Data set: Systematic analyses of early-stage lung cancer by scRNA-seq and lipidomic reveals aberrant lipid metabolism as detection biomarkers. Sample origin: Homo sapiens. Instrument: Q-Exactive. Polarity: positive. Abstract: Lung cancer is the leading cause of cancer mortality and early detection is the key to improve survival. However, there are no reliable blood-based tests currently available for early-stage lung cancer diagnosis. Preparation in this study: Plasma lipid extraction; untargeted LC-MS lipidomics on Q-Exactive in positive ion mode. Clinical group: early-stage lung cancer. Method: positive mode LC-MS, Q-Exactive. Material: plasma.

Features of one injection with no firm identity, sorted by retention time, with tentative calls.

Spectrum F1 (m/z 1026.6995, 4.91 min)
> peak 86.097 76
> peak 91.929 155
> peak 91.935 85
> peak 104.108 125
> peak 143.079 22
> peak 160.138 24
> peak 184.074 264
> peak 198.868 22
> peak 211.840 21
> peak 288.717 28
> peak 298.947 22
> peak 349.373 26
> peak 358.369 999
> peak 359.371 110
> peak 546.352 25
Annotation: Low-mass fragments fit 104.108 C5H14NO+, 86.097 C5H12N+. No formula scored well. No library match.

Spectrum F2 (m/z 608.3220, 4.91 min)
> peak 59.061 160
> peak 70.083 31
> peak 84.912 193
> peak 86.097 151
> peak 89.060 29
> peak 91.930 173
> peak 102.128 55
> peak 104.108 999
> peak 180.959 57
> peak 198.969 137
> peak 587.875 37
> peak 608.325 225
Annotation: Ion formula probably C28H51NO11P+.
Peak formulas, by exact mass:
m/z 86.097 C5H12N+
m/z 102.128 C6H16N+
m/z 104.108 C5H14NO+
m/z 608.325 precursor
Candidates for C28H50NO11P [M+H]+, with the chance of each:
2-(prostaglandin G2)-glycero-3-phosphocholine, CCCCCC(C=CC1C2CC(OO2)C1CC=CCCCC(=O)OC(CO)COP(=O)([O-])OCC[N+](C)(C)C)OO: 0.27
none of these: 0.73

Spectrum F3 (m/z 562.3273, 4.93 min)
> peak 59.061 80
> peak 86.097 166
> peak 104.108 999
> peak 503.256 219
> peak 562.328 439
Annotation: A weak lead: LPC 18:0, C26H54NO7P, [M+K]+.
Peak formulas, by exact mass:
m/z 86.097 C5H12N+
m/z 104.108 C5H14NO+
m/z 503.256 C23H45KO7P+
m/z 562.328 precursor

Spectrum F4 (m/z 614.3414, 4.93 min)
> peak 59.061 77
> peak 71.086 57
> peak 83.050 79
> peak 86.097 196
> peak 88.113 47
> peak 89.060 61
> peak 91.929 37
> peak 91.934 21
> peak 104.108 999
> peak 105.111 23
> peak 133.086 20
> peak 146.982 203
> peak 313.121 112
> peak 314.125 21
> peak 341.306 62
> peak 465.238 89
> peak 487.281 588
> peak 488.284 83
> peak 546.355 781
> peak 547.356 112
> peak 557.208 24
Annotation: Low-mass fragments fit 104.108 C5H14NO+, 89.060 C4H9O2+, 86.097 C5H12N+, 71.086 C5H11+, 59.061 C2H7N2+. Commonly read as 104.108 (choline), though other structures fit. No formula scored well. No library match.

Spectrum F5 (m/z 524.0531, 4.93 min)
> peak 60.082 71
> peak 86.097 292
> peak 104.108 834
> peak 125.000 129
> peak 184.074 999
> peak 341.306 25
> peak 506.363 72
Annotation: Low-mass fragments fit 104.108 C5H14NO+, 86.097 C5H12N+, 60.082 C3H10N+. Commonly read as 104.108 (choline), though other structures fit. Candidate ion formulas, none certain: C20H24BrNNaO9+ (score 0.14, explains 87%). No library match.

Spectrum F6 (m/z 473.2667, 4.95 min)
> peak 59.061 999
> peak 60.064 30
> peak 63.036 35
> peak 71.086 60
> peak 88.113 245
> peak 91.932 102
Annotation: Low-mass fragments fit 88.113 C5H14N+, 71.086 C5H11+, 59.061 C2H7N2+. No formula scored well. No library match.

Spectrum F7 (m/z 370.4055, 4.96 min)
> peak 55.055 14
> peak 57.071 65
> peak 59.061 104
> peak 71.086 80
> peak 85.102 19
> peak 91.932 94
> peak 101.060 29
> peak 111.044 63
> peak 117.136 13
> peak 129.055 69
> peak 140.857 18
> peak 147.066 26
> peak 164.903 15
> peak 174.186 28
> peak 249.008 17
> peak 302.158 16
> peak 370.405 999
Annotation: Ion formula probably C24H52NO+.

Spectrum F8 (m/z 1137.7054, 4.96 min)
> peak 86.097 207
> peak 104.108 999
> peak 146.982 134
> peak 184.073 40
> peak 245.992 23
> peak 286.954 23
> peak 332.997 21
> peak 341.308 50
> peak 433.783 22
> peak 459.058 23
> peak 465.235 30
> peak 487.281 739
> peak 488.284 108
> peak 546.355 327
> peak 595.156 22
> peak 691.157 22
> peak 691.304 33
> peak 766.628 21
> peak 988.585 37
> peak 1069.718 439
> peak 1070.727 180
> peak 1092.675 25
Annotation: Low-mass fragments fit 104.108 C5H14NO+, 86.097 C5H12N+. Commonly read as 104.108 (choline), though other structures fit. No formula scored well. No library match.

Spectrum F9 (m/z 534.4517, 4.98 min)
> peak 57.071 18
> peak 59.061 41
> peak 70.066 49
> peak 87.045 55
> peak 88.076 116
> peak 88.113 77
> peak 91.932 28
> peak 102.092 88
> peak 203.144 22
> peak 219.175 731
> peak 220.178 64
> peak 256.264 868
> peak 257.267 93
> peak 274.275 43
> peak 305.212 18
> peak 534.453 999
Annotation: Ion formula probably C33H60NO4+.
Peak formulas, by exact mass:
m/z 70.066 C4H8N+
m/z 87.045 C4H7O2+
m/z 88.076 C4H10NO+
m/z 88.113 C5H14N+
m/z 102.092 C5H12NO+
m/z 219.175 C15H23O+
m/z 256.264 C16H34NO+
m/z 274.275 C16H36NO2+
m/z 534.453 precursor
Candidates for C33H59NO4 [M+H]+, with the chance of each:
CCCCCCCCCCCCN(CCO)CCOC(=O)CCc1cc(C(C)(C)C)c(O)c(C(C)(C)C)c1 (in silico): 0.13
none of these: 0.87

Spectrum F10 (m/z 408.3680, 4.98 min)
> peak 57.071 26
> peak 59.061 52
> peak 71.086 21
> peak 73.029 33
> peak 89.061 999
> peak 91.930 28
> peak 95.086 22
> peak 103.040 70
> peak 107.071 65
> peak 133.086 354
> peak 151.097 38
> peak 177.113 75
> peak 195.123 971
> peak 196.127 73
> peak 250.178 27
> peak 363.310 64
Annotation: [M+NH4]+ of C22H46O5; a weak lead is 2-[2-[2-(2-tetradecoxyethoxy)ethoxy]ethoxy]ethanol, CCCCCCCCCCCCCCOCCOCCOCCOCCO or something close to it. Class: Organooxygen compounds.
Peak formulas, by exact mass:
m/z 103.040 C4H7O3+
m/z 107.071 C4H11O3+
m/z 195.123 C8H19O5+
m/z 363.310 C20H43O5+
Candidates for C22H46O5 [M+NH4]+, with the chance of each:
2-[2-[2-(2-tetradecoxyethoxy)ethoxy]ethoxy]ethanol, CCCCCCCCCCCCCCOCCOCCOCCOCCO: 0.63
none of these: 0.37

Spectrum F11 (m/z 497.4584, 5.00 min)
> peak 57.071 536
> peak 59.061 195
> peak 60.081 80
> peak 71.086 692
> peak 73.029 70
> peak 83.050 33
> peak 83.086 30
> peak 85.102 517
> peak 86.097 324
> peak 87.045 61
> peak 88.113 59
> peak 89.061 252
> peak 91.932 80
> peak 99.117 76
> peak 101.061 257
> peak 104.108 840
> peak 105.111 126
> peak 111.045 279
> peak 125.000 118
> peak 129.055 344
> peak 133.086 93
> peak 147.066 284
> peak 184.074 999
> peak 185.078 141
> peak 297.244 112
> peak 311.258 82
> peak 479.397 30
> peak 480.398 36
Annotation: Low-mass fragments fit 104.108 C5H14NO+, 99.117 C7H15+, 89.061 C4H9O2+, 88.113 C5H14N+, 87.045 C4H7O2+, 86.097 C5H12N+, 85.102 C6H13+, 73.029 C3H5O2+, 71.086 C5H11+, 60.081 C3H10N+, 59.061 C2H7N2+, 57.071 C4H9+. Commonly read as 104.108 (choline), 89.061 (polyethylene glycol unit), though other structures fit. No formula scored well. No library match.

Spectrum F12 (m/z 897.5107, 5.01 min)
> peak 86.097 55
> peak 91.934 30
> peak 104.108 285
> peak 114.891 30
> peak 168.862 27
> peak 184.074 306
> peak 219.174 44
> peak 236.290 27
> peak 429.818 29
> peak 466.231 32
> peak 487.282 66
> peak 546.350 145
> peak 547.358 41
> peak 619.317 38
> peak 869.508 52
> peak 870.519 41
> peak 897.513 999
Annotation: Low-mass fragments fit 104.108 C5H14NO+, 86.097 C5H12N+. Commonly read as 104.108 (choline), though other structures fit. No formula scored well. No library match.

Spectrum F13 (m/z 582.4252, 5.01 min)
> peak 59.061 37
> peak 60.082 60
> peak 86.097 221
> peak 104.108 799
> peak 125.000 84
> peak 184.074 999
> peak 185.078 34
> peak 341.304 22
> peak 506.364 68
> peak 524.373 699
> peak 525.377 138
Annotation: Low-mass fragments fit 104.108 C5H14NO+, 86.097 C5H12N+, 60.082 C3H10N+. Commonly read as 104.108 (choline), though other structures fit. No formula scored well. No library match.

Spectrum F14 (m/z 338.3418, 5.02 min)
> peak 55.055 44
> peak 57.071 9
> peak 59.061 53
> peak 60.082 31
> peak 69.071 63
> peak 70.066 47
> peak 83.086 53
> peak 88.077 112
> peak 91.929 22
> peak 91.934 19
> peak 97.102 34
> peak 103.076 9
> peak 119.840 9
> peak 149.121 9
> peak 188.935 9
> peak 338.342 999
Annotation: C22H44NO+; most likely C22H43NO as [M+H]+. No structure assigned.
Peak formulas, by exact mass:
m/z 55.055 C4H7+
m/z 57.071 C4H9+
m/z 60.082 C3H10N+
m/z 69.071 C5H9+
m/z 70.066 C4H8N+
m/z 83.086 C6H11+
m/z 88.077 C4H10NO+
m/z 97.102 C7H13+
m/z 338.342 precursor

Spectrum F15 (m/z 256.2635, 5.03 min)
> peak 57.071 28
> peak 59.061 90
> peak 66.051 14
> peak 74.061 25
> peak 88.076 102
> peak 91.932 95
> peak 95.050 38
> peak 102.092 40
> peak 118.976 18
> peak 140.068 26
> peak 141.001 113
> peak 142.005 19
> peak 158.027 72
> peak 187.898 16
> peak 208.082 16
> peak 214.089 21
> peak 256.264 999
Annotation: C16H34NO+; most likely C16H33NO as [M+H]+. No structure assigned.
